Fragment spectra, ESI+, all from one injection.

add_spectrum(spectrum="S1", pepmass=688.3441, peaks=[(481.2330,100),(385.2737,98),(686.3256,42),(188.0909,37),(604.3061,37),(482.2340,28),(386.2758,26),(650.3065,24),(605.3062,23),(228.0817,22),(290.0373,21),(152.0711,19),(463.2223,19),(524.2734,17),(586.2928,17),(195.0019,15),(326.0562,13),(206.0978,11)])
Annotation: Best ion formula, uncertain: C33H55NO12P+. This scan alone may not settle the call. RT 399 s.

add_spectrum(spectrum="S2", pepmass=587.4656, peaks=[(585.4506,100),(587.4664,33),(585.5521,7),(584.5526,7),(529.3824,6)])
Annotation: Best ion formula, uncertain: C37H63O5+. RT 690 s.

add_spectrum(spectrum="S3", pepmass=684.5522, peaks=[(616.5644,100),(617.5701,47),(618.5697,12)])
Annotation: Likely inorganic or metal-containing ion. (p = 0.80). RT 785 s.

add_spectrum(spectrum="S4", pepmass=800.5839, peaks=[(184.0718,100,"C5H15NO4P+"),(659.5973,14),(782.5699,11),(660.6034,7),(783.5690,6),(185.0745,4),(661.6100,3)])
Annotation: Likely the lipid PC 36:3;O (C44H82NO9P, [M+H]+). (p = 0.84). RT 592 s.

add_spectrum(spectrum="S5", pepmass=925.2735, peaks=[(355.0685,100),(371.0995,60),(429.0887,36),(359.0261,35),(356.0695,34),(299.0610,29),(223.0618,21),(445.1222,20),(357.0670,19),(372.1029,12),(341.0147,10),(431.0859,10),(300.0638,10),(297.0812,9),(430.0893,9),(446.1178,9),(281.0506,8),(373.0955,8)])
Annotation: Likely siloxane background ion. (p = 0.95). RT 685 s.

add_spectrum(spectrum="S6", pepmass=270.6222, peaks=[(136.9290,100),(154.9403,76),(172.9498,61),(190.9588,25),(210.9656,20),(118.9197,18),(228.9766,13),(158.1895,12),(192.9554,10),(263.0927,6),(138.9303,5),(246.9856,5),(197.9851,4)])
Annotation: Likely inorganic or metal-containing ion. (p = 0.80). RT 402 s.

add_spectrum(spectrum="S7", pepmass=910.5772, peaks=[(607.5087,100,"C34H71O8+"),(608.5120,58,"C37H71NO3P+"),(279.2654,49,"C19H35O+"),(188.0908,41,"C8H14NO4+"),(586.2910,21,"C25H49NO12P+"),(826.5351,20),(385.2747,20,"C28H35N+•"),(220.0347,14,"C7H11NO5P+"),(910.5753,14,"C49H85NO12P+ precursor"),(206.0981,11),(261.2569,10,"C19H33+"),(280.2706,10),(587.3002,10),(304.0780,9),(122.0589,7,"C7H8NO+"),(135.1111,7),(609.5098,7),(119.0880,6)])
Annotation: [M+H]+ of C49H84NO12P; a weak lead is CCC=CCC=CCC=CCC=CCC=CCC=CCCC(=O)OC(COC=CCCCCCCCCCCCCCC)COP(=O)(O)OCCNCC1(O)OCC(O)C(O)C1O or something close to it. (p = 0.58). RT 635 s.
Chance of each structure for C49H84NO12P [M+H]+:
  CCC=CCC=CCC=CCC=CCC=CCC=CCCC(=O)OC(COC=CCCCCCCCCCCCCCC)COP(=O)(O)OCCNCC1(O)OCC(O)C(O)C1O, p=0.58
  other, p=0.42

add_spectrum(spectrum="S8", pepmass=884.5688, peaks=[(581.4913,100,"C39H65O3+"),(279.2683,38),(582.4988,31,"C35H69NO3P+"),(188.0907,19,"C8H14NO4+"),(359.2568,15,"C23H35O3+"),(560.2745,14),(884.5645,12,"C47H83NO12P+ precursor"),(220.0359,11,"C7H11NO5P+"),(206.1019,10),(135.1147,9),(152.0701,9,"C8H10NO2+"),(109.1004,8,"C8H13+"),(121.1002,8,"C9H13+"),(583.5021,8),(122.0580,8),(280.2678,7),(304.0764,7,"C8H19NO9P+"),(93.0679,6)])
Annotation: C47H83NO12P+; most likely C47H82NO12P as [M+H]+. No structure assigned. (p = 0.78). RT 620 s.
Chance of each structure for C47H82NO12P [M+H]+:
  CCC=CCC=CCC=CCC=CCC=CCCCC(=O)OC(COC=CCCCCCCCCCCCCCC)COP(=O)(O)OCCNCC1(O)OCC(O)C(O)C1O (in silico), p=0.17
  other, p=0.83

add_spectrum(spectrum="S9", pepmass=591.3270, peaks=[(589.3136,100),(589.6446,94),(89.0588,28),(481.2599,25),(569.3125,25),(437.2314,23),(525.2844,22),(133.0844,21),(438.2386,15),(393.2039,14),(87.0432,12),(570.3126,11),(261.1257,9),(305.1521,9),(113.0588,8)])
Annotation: By mass alone: 89.0588 C4H9O2+, 87.0432 C4H7O2+. Often a marker: 89.0588 (polyethylene glycol unit); isomers are possible. RT 281 s.

add_spectrum(spectrum="S10", pepmass=288.1576, peaks=[(135.0428,100,"C8H7O2+ methylenedioxybenzyl or methoxybenzoyl"),(288.1598,32,"C17H22NO3+ precursor"),(138.0906,25,"C8H12NO+"),(136.0445,8),(149.0136,5),(161.0107,5)])
Annotation: [M+H]+ of C17H21NO3, probably Piperanine, O=C(C=CCCc1ccc2c(c1)OCO2)N1CCCCC1. Class: Benzodioxoles. (p = 0.84). RT 356 s.
Chance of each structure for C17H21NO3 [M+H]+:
  Piperanine, O=C(C=CCCc1ccc2c(c1)OCO2)N1CCCCC1, p=0.84
  other, p=0.16

add_spectrum(spectrum="S11", pepmass=488.3112, peaks=[(445.2678,100,"C21H43NaO6P+"),(176.9904,27,"C3H7NaO5P+"),(446.2769,18),(427.2570,9,"C21H41NaO5P+"),(195.0037,5),(120.9635,5)])
Annotation: Likely the lipid LPE O-18:1 (C23H48NO6P, [M+Na]+). (p = 0.72). RT 466 s.

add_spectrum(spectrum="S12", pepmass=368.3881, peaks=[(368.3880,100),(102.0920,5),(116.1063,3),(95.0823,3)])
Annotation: Best ion formula, uncertain: C24H50NO+. RT 655 s.

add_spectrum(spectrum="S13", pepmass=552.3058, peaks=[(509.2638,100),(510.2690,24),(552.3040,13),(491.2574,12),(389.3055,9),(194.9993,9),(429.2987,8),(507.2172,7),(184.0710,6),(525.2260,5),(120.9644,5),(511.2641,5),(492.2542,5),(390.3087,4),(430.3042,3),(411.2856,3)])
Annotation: Ion formula C27H48NNaO7P+; adduct and structure open. This ion alone may not settle the call. RT 435 s.

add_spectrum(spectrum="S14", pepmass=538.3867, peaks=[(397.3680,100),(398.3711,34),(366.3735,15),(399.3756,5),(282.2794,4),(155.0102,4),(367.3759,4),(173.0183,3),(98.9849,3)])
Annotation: Best ion formula, uncertain: C27H57NO7P+. This ion alone may not settle the call. RT 534 s.

add_spectrum(spectrum="S15", pepmass=926.5758, peaks=[(623.5036,100,"C34H71O9+"),(624.5073,45),(337.2727,18,"C21H37O3+"),(625.5115,9),(842.5354,7),(220.0353,7,"C7H11NO5P+"),(188.0902,6,"C8H14NO4+"),(926.5776,5,"C49H85NO13P+ precursor"),(286.0682,4,"C15H12NO5+"),(304.0775,4),(843.5377,4),(890.5530,3)])
Annotation: [M+H]+ of C49H84NO13P; a weak lead is CCC=CCC=CCC=CCC=CCC=CCC=CCCC(=O)OC(COC(=O)CCCCCCCCCCCCCCC)COP(=O)(O)OCCNCC1(O)OCC(O)C(O)C1O or something close to it. Class: Glycerophospholipids. (p = 0.56). RT 606 s.
Chance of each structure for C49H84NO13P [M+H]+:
  CCC=CCC=CCC=CCC=CCC=CCC=CCCC(=O)OC(COC(=O)CCCCCCCCCCCCCCC)COP(=O)(O)OCCNCC1(O)OCC(O)C(O)C1O, p=0.56
  other, p=0.44

add_spectrum(spectrum="S16", pepmass=1430.8374, peaks=[(204.0849,100,"C8H14NO5+"),(407.1657,76,"C21H27O8+"),(520.5095,70),(521.5121,22),(408.1687,14),(186.0742,14,"C8H12NO4+"),(264.2672,13,"C18H34N+"),(1006.6696,11),(126.0538,10,"C6H8NO2+"),(538.5197,10),(205.0883,8),(844.6169,8),(502.4985,8),(1007.6749,6),(366.1387,6),(682.5620,6),(522.5145,4),(845.6208,4)])
Annotation: [M+H]+ of C68H123N3O28; a weak lead is i-Forssman d18:1/16:0, CCCCCCCCCCCCCC=CC(O)C(COC1OC(CO)C(OC2OC(CO)C(O)C(OC3OC(CO)C(O)C(OC4OC(CO)C(O)C(OC5OC(CO)C(O)C(O)C5NC(C)=O)C4NC(C)=O)C3O)C2O)C(O)C1O)NC(=O)CCCCCCCCCCCCCCC or something close to it. Class: Sphingolipids. (p = 0.53). RT 558 s.
Chance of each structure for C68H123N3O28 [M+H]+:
  Forssman d18:1/16:0, CCCCCCCCCCCCCC=CC(O)C(COC1OC(CO)C(OC2OC(CO)C(OC3OC(CO)C(O)C(OC4OC(CO)C(O)C(OC5OC(CO)C(O)C(O)C5NC(C)=O)C4NC(C)=O)C3O)C(O)C2O)C(O)C1O)NC(=O)CCCCCCCCCCCCCCC, p=0.19
  i-Forssman d18:1/16:0, CCCCCCCCCCCCCC=CC(O)C(COC1OC(CO)C(OC2OC(CO)C(O)C(OC3OC(CO)C(O)C(OC4OC(CO)C(O)C(OC5OC(CO)C(O)C(O)C5NC(C)=O)C4NC(C)=O)C3O)C2O)C(O)C1O)NC(=O)CCCCCCCCCCCCCCC, p=0.17
  CCCCCCCCCCCCCC=CC(O)C(COC1OC(CO)C(OC2OC(CO)C(OC3OC(CO)C(O)C(OC4OC(COC5OC(CO)C(O)C(O)C5NC(C)=O)C(O)C(O)C4NC(C)=O)C3O)C(O)C2O)C(O)C1O)NC(=O)CCCCCCCCCCCCCCC, p=0.04
  other, p=0.60

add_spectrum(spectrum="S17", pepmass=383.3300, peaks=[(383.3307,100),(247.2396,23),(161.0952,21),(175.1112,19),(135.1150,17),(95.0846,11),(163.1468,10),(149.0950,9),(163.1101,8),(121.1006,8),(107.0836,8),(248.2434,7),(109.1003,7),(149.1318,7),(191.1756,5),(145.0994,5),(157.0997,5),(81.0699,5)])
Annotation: Tentative formulas, best first: C27H43O+, score 0.92. Under C27H43O+: peaks explained: 247.2396 C18H31+, 175.1112 C12H15O+, 163.1468 C12H19+, 163.1101 C11H15O+, 161.0952 C11H13O+, 157.0997 C12H13+, 149.1318 C11H17+, 149.0950 C10H13O+, 145.0994 C11H13+, 135.1150 C10H15+, 121.1006 C9H13+, 109.1003 C8H13+, 95.0846 C7H11+, 81.0699 C6H9+. RT 635 s.

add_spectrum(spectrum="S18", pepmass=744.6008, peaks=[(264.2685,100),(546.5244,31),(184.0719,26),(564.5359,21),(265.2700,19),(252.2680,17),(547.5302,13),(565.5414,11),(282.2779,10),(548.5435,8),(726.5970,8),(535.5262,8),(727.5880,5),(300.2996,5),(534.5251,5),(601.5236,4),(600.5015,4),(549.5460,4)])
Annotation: Ion formula C42H82NO9+; adduct and structure open. RT 650 s.

add_spectrum(spectrum="S19", pepmass=664.3462, peaks=[(361.2731,100),(362.2770,22),(220.0367,14),(188.0896,8,"C8H14NO4+"),(363.2827,8),(326.0605,7,"C10H17NO9P+"),(203.1781,7,"C15H23+"),(286.0677,4),(290.0382,4),(580.3062,4),(269.2244,4,"C20H29+"),(129.0554,4),(119.0830,4),(268.0594,4),(152.0666,3)])
Annotation: C31H55NO12P+; most likely C31H54NO12P as [M+H]+. No structure assigned. (p = 0.86). RT 788 s.
Chance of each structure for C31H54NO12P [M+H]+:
  CCCCCC=CCC=CCC=CCC=CCCCC(=O)OC(CO)COP(=O)(O)OCCNCC1(O)OCC(O)C(O)C1O (in silico), p=0.15
  CCCCCC=CCC=CCC=CCC=CCCCC(=O)OCC(O)COP(=O)(O)OCCNCC1(O)OCC(O)C(O)C1O (in silico), p=0.06
  other, p=0.79

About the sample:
Source given for the study: food metagenome
Acquired on: maXis
Study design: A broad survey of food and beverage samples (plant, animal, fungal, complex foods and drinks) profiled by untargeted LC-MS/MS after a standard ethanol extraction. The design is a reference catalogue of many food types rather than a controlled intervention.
Setting: solid material, frozen
Method: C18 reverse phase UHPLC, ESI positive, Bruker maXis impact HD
Extract: ethanol-water (19:1)
Material: Turkey_NFS
Dataset: GFOP - Food - Beverage - Data set 1
Tags: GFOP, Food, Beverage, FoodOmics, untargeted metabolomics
